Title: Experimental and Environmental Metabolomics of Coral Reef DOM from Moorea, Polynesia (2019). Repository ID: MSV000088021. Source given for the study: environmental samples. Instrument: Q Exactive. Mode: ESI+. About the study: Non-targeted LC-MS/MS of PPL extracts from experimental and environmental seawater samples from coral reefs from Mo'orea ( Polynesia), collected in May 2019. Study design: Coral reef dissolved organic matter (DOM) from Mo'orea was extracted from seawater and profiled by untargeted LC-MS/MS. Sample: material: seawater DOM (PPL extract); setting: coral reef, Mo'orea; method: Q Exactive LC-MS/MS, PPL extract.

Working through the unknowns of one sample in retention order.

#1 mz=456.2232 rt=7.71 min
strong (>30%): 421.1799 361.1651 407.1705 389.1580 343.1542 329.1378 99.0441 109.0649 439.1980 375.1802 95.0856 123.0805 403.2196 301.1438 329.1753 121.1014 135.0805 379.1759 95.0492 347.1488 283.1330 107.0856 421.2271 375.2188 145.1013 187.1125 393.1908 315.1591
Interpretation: Ion formula C22H34NO9+; adduct and structure open.
Annotated peaks: 439.1980 C22H31O9+; 407.1705 C21H27O8+; 403.2196 C19H33NO8+•; 393.1908 C21H29O7+; 379.1759 C20H27O7+; 375.1802 C21H27O6+; 361.1651 C20H25O6+; 347.1488 C19H23O6+; 343.1542 C20H23O5+; 329.1753 C20H25O4+; 329.1378 C19H21O5+; 315.1591 C19H23O4+; 187.1125 C13H15O+; 145.1013 C11H13+; 135.0805 C9H11O+; 123.0805 C8H11O+; 121.1014 C9H13+; 109.0649 C7H9O+; 107.0856 C8H11+; 99.0441 C5H7O2+; 95.0856 C7H11+; 95.0492 C6H7O+

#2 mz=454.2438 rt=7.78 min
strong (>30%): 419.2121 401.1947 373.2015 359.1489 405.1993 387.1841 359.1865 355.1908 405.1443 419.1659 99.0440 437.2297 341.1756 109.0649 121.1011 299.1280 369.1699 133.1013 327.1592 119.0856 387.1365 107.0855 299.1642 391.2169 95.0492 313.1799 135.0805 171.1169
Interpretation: Ion C23H36NO8+, likely [M+NH4]+ of C23H32O8; structure open.
Annotated peaks: 373.2015 C22H29O5+; 369.1699 C22H25O5+; 359.1865 C21H27O5+; 359.1489 C20H23O6+; 355.1908 C22H27O4+; 341.1756 C21H25O4+; 327.1592 C20H23O4+; 313.1799 C20H25O3+; 171.1169 C13H15+; 135.0805 C9H11O+; 133.1013 C10H13+; 121.1011 C9H13+; 119.0856 C9H11+; 109.0649 C7H9O+; 107.0855 C8H11+; 99.0440 C5H7O2+; 95.0492 C6H7O+

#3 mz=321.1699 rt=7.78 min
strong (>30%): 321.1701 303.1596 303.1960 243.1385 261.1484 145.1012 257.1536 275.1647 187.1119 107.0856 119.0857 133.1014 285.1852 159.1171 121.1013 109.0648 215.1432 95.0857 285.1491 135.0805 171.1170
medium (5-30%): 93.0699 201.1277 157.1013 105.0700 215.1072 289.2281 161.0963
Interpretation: Ion C18H25O5+, likely [M+H]+ of C18H24O5; structure open.
Annotated peaks: 321.1701 C18H25O5+ precursor; 303.1596 C18H23O4+; 285.1491 C18H21O3+; 275.1647 C17H23O3+; 261.1484 C16H21O3+; 257.1536 C17H21O2+; 243.1385 C16H19O2+; 215.1432 C15H19O+; 215.1072 C14H15O2+; 201.1277 C14H17O+; 187.1119 C13H15O+; 171.1170 C13H15+; 161.0963 C11H13O+; 159.1171 C12H15+; 157.1013 C12H13+; 145.1012 C11H13+; 135.0805 C9H11O+; 133.1014 C10H13+; 121.1013 C9H13+; 119.0857 C9H11+; 109.0648 C7H9O+; 107.0856 C8H11+; 105.0700 C8H9+; 95.0857 C7H11+; 93.0699 C7H9+

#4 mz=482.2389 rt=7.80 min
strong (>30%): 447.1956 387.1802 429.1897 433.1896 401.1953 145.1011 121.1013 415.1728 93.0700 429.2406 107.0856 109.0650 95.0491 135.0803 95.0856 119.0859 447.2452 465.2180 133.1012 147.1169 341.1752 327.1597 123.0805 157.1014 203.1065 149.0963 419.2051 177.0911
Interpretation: Ion C24H36NO9+, likely [M+NH4]+ of C24H32O9; structure open.
Annotated peaks: 401.1953 C23H29O6+; 387.1802 C22H27O6+; 341.1752 C21H25O4+; 203.1065 C13H15O2+; 177.0911 C11H13O2+; 157.1014 C12H13+; 149.0963 C10H13O+; 147.1169 C11H15+; 145.1011 C11H13+; 135.0803 C9H11O+; 133.1012 C10H13+; 123.0805 C8H11O+; 121.1013 C9H13+; 119.0859 C9H11+; 109.0650 C7H9O+; 107.0856 C8H11+; 95.0856 C7H11+; 95.0491 C6H7O+; 93.0700 C7H9+

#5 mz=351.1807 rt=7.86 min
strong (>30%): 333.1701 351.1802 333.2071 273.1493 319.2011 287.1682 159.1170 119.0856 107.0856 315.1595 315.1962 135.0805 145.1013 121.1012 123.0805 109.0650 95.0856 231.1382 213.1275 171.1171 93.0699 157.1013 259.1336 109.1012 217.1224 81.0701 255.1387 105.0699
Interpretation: Ion C19H27O6+, likely [M+H]+ of C19H26O6; structure open.
Annotated peaks: 351.1802 C19H27O6+ precursor; 333.1701 C19H25O5+; 315.1595 C19H23O4+; 273.1493 C17H21O3+; 259.1336 C16H19O3+; 255.1387 C17H19O2+; 231.1382 C15H19O2+; 217.1224 C14H17O2+; 213.1275 C15H17O+; 171.1171 C13H15+; 159.1170 C12H15+; 157.1013 C12H13+; 145.1013 C11H13+; 135.0805 C9H11O+; 123.0805 C8H11O+; 121.1012 C9H13+; 119.0856 C9H11+; 109.1012 C8H13+; 109.0650 C7H9O+; 107.0856 C8H11+; 105.0699 C8H9+; 95.0856 C7H11+; 93.0699 C7H9+; 81.0701 C6H9+

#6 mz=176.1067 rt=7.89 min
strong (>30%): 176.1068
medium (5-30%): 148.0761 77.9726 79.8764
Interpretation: Best ion formula, uncertain: C11H14NO+.
Annotated peaks: 176.1068 C11H14NO+ precursor; 148.0761 C9H10NO+

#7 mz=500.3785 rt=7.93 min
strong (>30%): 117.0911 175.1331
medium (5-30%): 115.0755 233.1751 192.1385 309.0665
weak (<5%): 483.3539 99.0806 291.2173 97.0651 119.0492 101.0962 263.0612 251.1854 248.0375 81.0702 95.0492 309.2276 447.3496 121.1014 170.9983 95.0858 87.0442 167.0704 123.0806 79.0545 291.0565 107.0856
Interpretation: Likely PPG (8), CC(O)COC(C)COC(C)COC(C)COC(C)COC(C)COC(C)COC(C)CO (C24H50O9, [M+NH4]+). Likely class: Organooxygen compounds.
Annotated peaks: 483.3539 C24H51O9+; 233.1751 C12H25O4+; 192.1385 C12H18NO+; 175.1331 C9H19O3+; 117.0911 C6H13O2+; 115.0755 C6H11O2+; 99.0806 C6H11O+
Ranked candidates for C24H50O9 [M+NH4]+: PPG (8), CC(O)COC(C)COC(C)COC(C)COC(C)COC(C)COC(C)COC(C)CO (75%); OCCCOCCCOCCCOCCCOCCCOCCCOCCCOCCCO (5%); CC(O)COC(C)COC(C)COC(C)COCC(C)OCC(C)OCC(C)OCC(C)O (4%); none of these (16%)

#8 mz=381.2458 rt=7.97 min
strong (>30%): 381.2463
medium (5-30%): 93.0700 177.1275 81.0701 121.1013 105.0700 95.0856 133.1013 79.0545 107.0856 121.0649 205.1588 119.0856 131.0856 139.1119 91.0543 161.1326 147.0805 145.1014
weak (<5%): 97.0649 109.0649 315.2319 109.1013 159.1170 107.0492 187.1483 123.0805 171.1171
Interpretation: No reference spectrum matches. Candidate ion formulas, none certain: C22H37O3S+ (score 0.53, explains 100%). If C22H37O3S+: fragment formulas: 315.2319 C21H31O2+, 205.1588 C14H21O+, 187.1483 C14H19+, 177.1275 C12H17O+, 171.1171 C13H15+, 161.1326 C12H17+, 159.1170 C12H15+, 147.0805 C10H11O+, 145.1014 C11H13+, 139.1119 C9H15O+, 133.1013 C10H13+, 131.0856 C10H11+, 123.0805 C8H11O+, 121.1013 C9H13+, 121.0649 C8H9O+, 119.0856 C9H11+, 109.1013 C8H13+, 109.0649 C7H9O+, 107.0856 C8H11+, 107.0492 C7H7O+, 105.0700 C8H9+, 97.0649 C6H9O+, 95.0856 C7H11+, 93.0700 C7H9+, 91.0543 C7H7+, 81.0701 C6H9+, 79.0545 C6H7+.

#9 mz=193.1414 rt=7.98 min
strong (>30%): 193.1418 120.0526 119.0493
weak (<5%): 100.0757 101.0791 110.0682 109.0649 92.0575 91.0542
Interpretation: Ion formula C12H18NO+; adduct and structure open. What was isolated is the M+1 isotope of that ion.

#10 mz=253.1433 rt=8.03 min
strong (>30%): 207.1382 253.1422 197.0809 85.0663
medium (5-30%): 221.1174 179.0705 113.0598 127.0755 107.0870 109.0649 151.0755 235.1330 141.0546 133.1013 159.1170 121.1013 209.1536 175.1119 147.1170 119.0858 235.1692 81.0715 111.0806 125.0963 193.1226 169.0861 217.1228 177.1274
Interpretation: Ion C14H21O4+, likely [M+H]+ of C14H20O4; structure open.
Annotated peaks: 253.1422 C14H21O4+ precursor; 235.1330 C14H19O3+; 221.1174 C13H17O3+; 217.1228 C14H17O2+; 209.1536 C13H21O2+; 207.1382 C13H19O2+; 197.0809 C10H13O4+; 193.1226 C12H17O2+; 179.0705 C10H11O3+; 177.1274 C12H17O+; 175.1119 C12H15O+; 169.0861 C9H13O3+; 159.1170 C12H15+; 151.0755 C9H11O2+; 147.1170 C11H15+; 141.0546 C7H9O3+; 133.1013 C10H13+; 127.0755 C7H11O2+; 125.0963 C8H13O+; 121.1013 C9H13+; 119.0858 C9H11+; 113.0598 C6H9O2+; 111.0806 C7H11O+; 109.0649 C7H9O+

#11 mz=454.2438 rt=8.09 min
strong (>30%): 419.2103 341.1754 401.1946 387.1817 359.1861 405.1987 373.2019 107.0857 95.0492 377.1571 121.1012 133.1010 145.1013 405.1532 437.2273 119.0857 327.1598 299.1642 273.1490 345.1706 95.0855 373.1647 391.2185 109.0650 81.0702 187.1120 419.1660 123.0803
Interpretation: Ion C23H36NO8+, likely [M+NH4]+ of C23H32O8; structure open. Likely class: Prenol lipids.
Annotated peaks: 387.1817 C22H27O6+; 373.2019 C22H29O5+; 373.1647 C21H25O6+; 359.1861 C21H27O5+; 345.1706 C20H25O5+; 341.1754 C21H25O4+; 327.1598 C20H23O4+; 273.1490 C17H21O3+; 187.1120 C13H15O+; 145.1013 C11H13+; 133.1010 C10H13+; 123.0803 C8H11O+; 121.1012 C9H13+; 119.0857 C9H11+; 109.0650 C7H9O+; 107.0857 C8H11+; 95.0855 C7H11+; 95.0492 C6H7O+; 81.0702 C6H9+

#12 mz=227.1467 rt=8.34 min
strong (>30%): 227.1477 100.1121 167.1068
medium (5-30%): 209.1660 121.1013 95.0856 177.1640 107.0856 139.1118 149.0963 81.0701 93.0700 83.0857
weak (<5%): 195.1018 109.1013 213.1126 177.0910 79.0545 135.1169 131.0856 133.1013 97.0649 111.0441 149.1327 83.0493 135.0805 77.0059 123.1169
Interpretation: Ion formula C13H23OS+; adduct and structure open. A better scan would help confirm this.

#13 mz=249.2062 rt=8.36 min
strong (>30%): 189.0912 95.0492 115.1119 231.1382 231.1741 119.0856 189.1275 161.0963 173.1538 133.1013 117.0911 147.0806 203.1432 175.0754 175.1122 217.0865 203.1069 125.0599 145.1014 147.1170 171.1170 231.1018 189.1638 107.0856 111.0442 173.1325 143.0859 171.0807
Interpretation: Best ion formula, uncertain: C13H29O4+. A better scan would help confirm this.

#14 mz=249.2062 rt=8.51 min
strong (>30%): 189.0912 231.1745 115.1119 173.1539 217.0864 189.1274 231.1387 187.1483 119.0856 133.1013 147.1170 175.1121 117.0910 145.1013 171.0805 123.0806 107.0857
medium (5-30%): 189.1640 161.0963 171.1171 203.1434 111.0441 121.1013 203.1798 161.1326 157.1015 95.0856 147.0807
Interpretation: Ion C13H29O4+, likely [M+H]+ of C13H28O4; structure open. Some main peaks are unassigned, so the spectrum may be mixed.

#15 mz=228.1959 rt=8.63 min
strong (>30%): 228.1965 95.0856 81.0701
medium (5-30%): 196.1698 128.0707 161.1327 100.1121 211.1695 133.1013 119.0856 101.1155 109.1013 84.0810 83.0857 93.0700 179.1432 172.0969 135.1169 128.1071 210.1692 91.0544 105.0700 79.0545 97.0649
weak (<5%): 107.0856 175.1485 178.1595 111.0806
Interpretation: Ion C13H26NO2+, likely [M+H]+ of C13H25NO2; structure open.
Annotated peaks: 228.1965 C13H26NO2+ precursor; 211.1695 C13H23O2+; 196.1698 C12H22NO+; 179.1432 C12H19O+; 178.1595 C12H20N+; 175.1485 C13H19+; 161.1327 C12H17+; 135.1169 C10H15+; 133.1013 C10H13+; 128.1071 C7H14NO+; 128.0707 C6H10NO2+; 119.0856 C9H11+; 111.0806 C7H11O+; 109.1013 C8H13+; 107.0856 C8H11+; 105.0700 C8H9+; 100.1121 C6H14N+; 97.0649 C6H9O+; 95.0856 C7H11+; 93.0700 C7H9+; 91.0544 C7H7+; 84.0810 C5H10N+; 83.0857 C6H11+; 81.0701 C6H9+; 79.0545 C6H7+

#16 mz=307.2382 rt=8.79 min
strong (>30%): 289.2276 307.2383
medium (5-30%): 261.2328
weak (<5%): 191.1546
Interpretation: Ion C18H31N2O2+, likely [M+H]+ of C18H30N2O2; structure open.
Annotated peaks: 307.2383 C18H31N2O2+ precursor; 289.2276 C18H29N2O+; 261.2328 C17H29N2+

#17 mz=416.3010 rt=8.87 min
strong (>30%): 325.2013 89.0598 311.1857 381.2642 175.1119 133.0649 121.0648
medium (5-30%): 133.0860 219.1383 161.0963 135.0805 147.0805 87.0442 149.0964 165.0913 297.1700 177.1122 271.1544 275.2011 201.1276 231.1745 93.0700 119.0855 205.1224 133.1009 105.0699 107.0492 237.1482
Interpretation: Ion C22H42NO6+, likely [M+NH4]+ of C22H38O6; structure open.
Annotated peaks: 381.2642 C22H37O5+; 271.1544 C14H23O5+; 219.1383 C14H19O2+; 205.1224 C13H17O2+; 201.1276 C14H17O+; 175.1119 C12H15O+; 165.0913 C10H13O2+; 161.0963 C11H13O+; 149.0964 C10H13O+; 147.0805 C10H11O+; 135.0805 C9H11O+; 133.1009 C10H13+; 133.0649 C9H9O+; 121.0648 C8H9O+; 119.0855 C9H11+; 107.0492 C7H7O+; 105.0699 C8H9+; 93.0700 C7H9+; 87.0442 C4H7O2+

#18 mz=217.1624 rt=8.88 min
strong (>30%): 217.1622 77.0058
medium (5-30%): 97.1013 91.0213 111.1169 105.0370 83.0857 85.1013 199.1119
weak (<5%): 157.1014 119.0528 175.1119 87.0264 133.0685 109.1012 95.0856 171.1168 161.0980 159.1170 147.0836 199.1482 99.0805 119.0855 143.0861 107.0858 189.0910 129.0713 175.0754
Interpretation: Ion C12H25OS+, likely [M+H]+ of C12H24OS; structure open. A better scan would help confirm this.
Annotated peaks: 217.1622 C12H25OS+ precursor; 147.0836 C7H15OS+; 133.0685 C6H13OS+; 119.0528 C5H11OS+; 111.1169 C8H15+; 109.1012 C8H13+; 107.0858 C8H11+; 105.0370 C4H9OS+; 99.0805 C6H11O+; 97.1013 C7H13+; 95.0856 C7H11+; 91.0213 C3H7OS+; 87.0264 C4H7S+; 85.1013 C6H13+; 83.0857 C6H11+; 77.0058 C2H5OS+

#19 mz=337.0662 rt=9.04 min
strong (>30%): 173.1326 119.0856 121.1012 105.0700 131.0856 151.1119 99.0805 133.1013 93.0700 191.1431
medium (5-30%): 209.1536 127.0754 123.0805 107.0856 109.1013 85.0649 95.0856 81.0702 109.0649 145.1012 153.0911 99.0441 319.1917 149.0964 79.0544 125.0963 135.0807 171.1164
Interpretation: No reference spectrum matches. Candidate ion formulas, none certain: C17H18ClO3S+ (score 0.08, explains 90%). Fragments with one fitting formula: 135.0807 C9H11O+, 133.1013 C10H13+, 131.0856 C10H11+, 127.0754 C7H11O2+, 125.0963 C8H13O+, 123.0805 C8H11O+, 121.1012 C9H13+, 119.0856 C9H11+, 109.1013 C8H13+, 109.0649 C7H9O+, 107.0856 C8H11+, 105.0700 C8H9+, 99.0805 C6H11O+, 99.0441 C5H7O2+, 95.0856 C7H11+, 93.0700 C7H9+, 85.0649 C5H9O+, 81.0702 C6H9+, 79.0544 C6H7+.
